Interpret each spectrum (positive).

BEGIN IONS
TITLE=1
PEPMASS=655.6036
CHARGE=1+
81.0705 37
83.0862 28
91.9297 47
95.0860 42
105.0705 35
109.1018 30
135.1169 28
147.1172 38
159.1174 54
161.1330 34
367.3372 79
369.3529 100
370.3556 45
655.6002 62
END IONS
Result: Candidate ion formulas, none certain: C44H79O3+, score 0.69. If right, neutral C44H78O3, [M+H]+. Assuming C44H79O3+: fragments: 369.3529 C27H45+, 367.3372 C27H43+, 161.1330 C12H17+, 159.1174 C12H15+, 147.1172 C11H15+, 135.1169 C10H15+, 109.1018 C8H13+, 105.0705 C8H9+, 95.0860 C7H11+, 83.0862 C6H11+, 81.0705 C6H9+. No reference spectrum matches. Elutes at 1029 s.

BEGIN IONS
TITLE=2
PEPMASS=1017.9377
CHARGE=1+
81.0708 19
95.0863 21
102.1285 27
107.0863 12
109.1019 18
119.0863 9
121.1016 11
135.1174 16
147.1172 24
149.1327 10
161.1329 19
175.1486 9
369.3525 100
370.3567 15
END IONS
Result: Small ions: 161.1329 C12H17+, 149.1327 C11H17+, 147.1172 C11H15+, 135.1174 C10H15+, 121.1016 C9H13+, 119.0863 C9H11+, 109.1019 C8H13+, 107.0863 C8H11+, 102.1285 C6H16N+, 95.0863 C7H11+, 81.0708 C6H9+. No formula scored well. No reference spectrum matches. Elutes at 1024 s.

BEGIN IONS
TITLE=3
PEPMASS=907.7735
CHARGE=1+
67.0550 7 C5H7+
69.0707 8 C5H9+
81.0707 8 C6H9+
83.0861 6 C6H11+
88.1128 13
91.9323 7
95.0862 9 C7H11+
97.1017 3 C7H13+
100.8653 4
109.1018 6 C8H13+
121.1016 3 C9H13+
603.5400 5
623.5027 6 C39H68NaO4+
907.7742 100 C57H104NaO6+ precursor
END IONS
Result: Composition C57H104NaO6+; not identified further. Elutes at 1017 s.

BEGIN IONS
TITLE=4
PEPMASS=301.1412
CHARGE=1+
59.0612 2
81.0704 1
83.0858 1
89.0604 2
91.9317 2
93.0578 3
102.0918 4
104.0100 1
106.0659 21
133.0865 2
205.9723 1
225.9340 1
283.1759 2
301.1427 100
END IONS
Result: Best ion formula, uncertain: C16H22NaO4+. This scan alone may not settle the call. Elutes at 1011 s.

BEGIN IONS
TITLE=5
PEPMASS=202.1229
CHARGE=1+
102.0921 2
145.0888 1
159.0116 1
173.0840 1
174.0918 42 C11H12NO+ loss of C2H4
175.0952 4
202.1231 100 C13H16NO+ precursor
END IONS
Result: Tentatively 6-ethoxy-2,4-dimethylquinoline, CCOc1ccc2nc(C)cc(C)c2c1 (C13H15NO, [M+H]+). Elutes at 1010 s.
Possible structures for C13H15NO [M+H]+ (probability): 6-ethoxy-2,4-dimethylquinoline, CCOc1ccc2nc(C)cc(C)c2c1: 66%; other: 34%

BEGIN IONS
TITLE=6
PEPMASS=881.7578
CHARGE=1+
67.0551 7 C5H7+
69.0708 7 C5H9+
71.0864 5 C5H11+
81.0707 7 C6H9+
83.0863 8 C6H11+
91.9294 6
95.0862 10 C7H11+
97.1020 5 C7H13+
97.9751 4
109.1017 6 C8H13+
121.1017 4 C9H13+
577.5197 7
599.5059 6
881.7585 100 C55H102NaO6+ precursor
END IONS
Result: C55H102NaO6+; most likely C55H102O6 as [M+Na]+. No structure assigned. Elutes at 1003 s.

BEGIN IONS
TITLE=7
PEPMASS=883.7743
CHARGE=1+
67.0550 6 C5H7+
69.0707 7 C5H9+
71.0865 8 C5H11+
81.0707 9 C6H9+
83.0862 6 C6H11+
85.1020 4 C6H13+
95.0863 10 C7H11+
97.1019 6 C7H13+
109.1017 7 C8H13+
577.5204 4
599.5028 5 C37H68NaO4+
601.5183 4
605.5522 5
883.7737 100 C55H104NaO6+ precursor
END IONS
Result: C55H104NaO6+; most likely C55H104O6 as [M+Na]+. No structure assigned. Elutes at 1030 s.

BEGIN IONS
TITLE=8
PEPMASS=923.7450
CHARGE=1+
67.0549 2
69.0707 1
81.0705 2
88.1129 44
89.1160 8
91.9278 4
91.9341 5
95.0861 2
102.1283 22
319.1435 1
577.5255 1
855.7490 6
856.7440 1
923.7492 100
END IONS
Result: Composition C57H104KO6+; not identified further. Another ion of the same compound would help confirm this. Elutes at 1014 s.

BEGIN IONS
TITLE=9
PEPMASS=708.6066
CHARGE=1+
81.0707 32 C6H9+
95.0863 37 C7H11+
105.0709 22 C8H9+
107.0862 18 C8H11+
109.1019 20 C8H13+
133.1012 20 C10H13+
147.1173 18 C11H15+
159.1173 57 C12H15+
367.3365 100 C27H43+
368.3416 17
399.3630 62
403.3137 86
623.5773 19
655.6058 38
END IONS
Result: Best ion formula, uncertain: C44H83ClNO3+. Elutes at 1029 s.

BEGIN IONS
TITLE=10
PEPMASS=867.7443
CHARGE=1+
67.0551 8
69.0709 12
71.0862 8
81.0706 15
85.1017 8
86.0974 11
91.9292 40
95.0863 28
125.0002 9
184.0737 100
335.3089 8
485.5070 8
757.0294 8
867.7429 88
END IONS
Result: Small ions: 95.0863 C7H11+, 86.0974 C5H12N+, 85.1017 C6H13+, 81.0706 C6H9+, 71.0862 C5H11+, 69.0709 C5H9+, 67.0551 C5H7+. No formula scored well. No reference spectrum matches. Elutes at 1004 s.

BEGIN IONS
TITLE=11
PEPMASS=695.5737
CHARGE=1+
59.0613 17
95.0861 4 C7H11+
109.1015 2 C8H13+
135.1169 2 C10H15+
147.1171 5 C11H15+
149.1331 2 C11H17+
161.1334 2 C12H17+
327.2306 22 C20H32NaO2+
328.2357 2
333.2398 1
369.3553 1 C27H45+
370.3549 1
684.2717 1
695.5750 100 C47H76NaO2+ precursor
END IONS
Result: Tentatively the lipid CE 20:4 (C47H76O2, [M+Na]+). Elutes at 1010 s.

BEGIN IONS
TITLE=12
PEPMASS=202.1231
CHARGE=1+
145.0886 1
159.0112 1
173.0838 2
174.0917 42 C11H12NO+ loss of C2H4
175.0953 3
202.1231 100 C13H16NO+ precursor
END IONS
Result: Tentatively 6-ethoxy-2,4-dimethylquinoline, CCOc1ccc2nc(C)cc(C)c2c1 (C13H15NO, [M+H]+). Elutes at 1030 s.
Possible structures for C13H15NO [M+H]+ (probability): 6-ethoxy-2,4-dimethylquinoline, CCOc1ccc2nc(C)cc(C)c2c1: 66%; other: 34%

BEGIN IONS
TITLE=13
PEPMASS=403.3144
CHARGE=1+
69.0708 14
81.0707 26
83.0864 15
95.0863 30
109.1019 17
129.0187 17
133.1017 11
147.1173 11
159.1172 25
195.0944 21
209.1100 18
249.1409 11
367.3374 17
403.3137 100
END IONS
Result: Precursor loses HCl to 367.3374. Small ions: 159.1172 C12H15+, 147.1173 C11H15+, 133.1017 C10H13+, 109.1019 C8H13+, 95.0863 C7H11+, 83.0864 C6H11+, 81.0707 C6H9+, 69.0708 C5H9+. No formula scored well. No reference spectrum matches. Elutes at 1019 s.

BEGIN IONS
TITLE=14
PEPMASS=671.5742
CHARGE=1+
81.0708 2 C6H9+
91.9294 6
93.0704 1 C7H9+
95.0861 3 C7H11+
109.1017 4 C8H13+
121.1022 1 C9H13+
135.1170 2 C10H15+
147.1170 4 C11H15+
159.1169 3 C12H15+
161.1327 3 C12H17+
303.2292 11 C18H32NaO2+
367.3384 3 C27H43+
399.3637 7
671.5751 100 C45H76NaO2+ precursor
END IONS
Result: C45H76NaO2+; most likely C45H76O2 as [M+Na]+. No structure assigned. Elutes at 1022 s.

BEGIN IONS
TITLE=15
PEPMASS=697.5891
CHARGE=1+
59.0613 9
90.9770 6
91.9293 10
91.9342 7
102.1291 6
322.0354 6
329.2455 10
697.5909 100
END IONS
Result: Best ion formula, uncertain: C47H78NaO2+. This scan alone may not settle the call. Elutes at 1030 s.

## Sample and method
Source: Homo sapiens
Instrument: Q-Exactive
Preparation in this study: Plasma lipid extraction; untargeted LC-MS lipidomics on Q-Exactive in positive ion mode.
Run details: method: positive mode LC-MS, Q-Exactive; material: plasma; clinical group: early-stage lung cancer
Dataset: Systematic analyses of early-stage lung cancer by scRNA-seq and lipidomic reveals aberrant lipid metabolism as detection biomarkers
